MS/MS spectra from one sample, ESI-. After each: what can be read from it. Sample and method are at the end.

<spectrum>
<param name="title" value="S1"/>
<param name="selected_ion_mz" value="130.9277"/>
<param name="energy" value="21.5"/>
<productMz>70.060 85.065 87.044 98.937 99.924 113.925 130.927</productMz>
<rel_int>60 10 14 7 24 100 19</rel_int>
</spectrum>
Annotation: Likely inorganic or metal-containing ion. This scan alone may not settle the call. tR 5.6 min.

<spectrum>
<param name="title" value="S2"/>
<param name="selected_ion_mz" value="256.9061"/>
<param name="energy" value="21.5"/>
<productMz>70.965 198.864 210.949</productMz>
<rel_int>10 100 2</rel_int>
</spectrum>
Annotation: Likely inorganic or metal-containing ion. This scan alone may not settle the call. tR 5.7 min.

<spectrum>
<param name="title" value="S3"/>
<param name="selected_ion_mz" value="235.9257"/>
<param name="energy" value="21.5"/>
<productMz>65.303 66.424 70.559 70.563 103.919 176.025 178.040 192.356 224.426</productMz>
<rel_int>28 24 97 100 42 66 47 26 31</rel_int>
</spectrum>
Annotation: Likely inorganic or metal-containing ion. This scan alone may not settle the call. tR 5.7 min.

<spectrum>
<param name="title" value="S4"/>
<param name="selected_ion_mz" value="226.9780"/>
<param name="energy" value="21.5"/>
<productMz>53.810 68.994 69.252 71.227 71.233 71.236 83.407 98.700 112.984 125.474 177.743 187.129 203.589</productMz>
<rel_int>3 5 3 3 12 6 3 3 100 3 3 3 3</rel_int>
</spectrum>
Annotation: Likely inorganic or metal-containing ion. This scan alone may not settle the call. tR 5.7 min.

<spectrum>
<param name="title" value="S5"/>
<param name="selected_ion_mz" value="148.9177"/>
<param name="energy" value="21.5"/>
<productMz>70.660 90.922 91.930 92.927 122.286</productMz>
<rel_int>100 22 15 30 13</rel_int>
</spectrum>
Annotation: Likely inorganic or metal-containing ion. tR 5.7 min.

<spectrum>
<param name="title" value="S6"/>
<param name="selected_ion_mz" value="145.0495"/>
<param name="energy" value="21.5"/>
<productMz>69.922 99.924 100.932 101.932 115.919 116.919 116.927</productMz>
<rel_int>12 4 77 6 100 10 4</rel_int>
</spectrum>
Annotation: Likely inorganic or metal-containing ion. The spectrum may be mixed. tR 5.7 min.

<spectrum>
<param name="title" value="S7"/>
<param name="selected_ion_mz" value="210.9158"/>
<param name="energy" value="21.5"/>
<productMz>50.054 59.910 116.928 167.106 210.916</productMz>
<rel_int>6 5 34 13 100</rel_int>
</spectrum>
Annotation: Likely inorganic or metal-containing ion. This scan alone may not settle the call. tR 5.7 min.

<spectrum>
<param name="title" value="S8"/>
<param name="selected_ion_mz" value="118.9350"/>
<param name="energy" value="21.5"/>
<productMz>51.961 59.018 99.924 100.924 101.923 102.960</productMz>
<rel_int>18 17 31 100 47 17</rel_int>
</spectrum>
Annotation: Likely inorganic or metal-containing ion. This scan alone may not settle the call. The spectrum may be mixed. tR 5.7 min.

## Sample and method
Source: Solanum lycopersicum
MS platform: Thermo Q Exactive Plus Orbitrap
Study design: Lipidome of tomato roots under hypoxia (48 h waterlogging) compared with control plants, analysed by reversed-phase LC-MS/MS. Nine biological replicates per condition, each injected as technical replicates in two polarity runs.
Treatment: hypoxia (48 h waterlogging)
Strain: Moneymaker
Material: roots
Method: C30 reversed phase, negative mode
Extract: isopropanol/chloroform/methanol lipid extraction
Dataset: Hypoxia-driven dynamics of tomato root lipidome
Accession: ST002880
